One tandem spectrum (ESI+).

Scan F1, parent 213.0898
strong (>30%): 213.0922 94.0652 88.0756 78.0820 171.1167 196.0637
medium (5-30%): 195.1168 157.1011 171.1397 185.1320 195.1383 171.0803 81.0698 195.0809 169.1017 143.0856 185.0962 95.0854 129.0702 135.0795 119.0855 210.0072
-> The ion is C12H14NaO2+. This ion alone may not settle the call. RT = 16.6 min

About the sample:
Instrument: Q Exactive HF
Preparation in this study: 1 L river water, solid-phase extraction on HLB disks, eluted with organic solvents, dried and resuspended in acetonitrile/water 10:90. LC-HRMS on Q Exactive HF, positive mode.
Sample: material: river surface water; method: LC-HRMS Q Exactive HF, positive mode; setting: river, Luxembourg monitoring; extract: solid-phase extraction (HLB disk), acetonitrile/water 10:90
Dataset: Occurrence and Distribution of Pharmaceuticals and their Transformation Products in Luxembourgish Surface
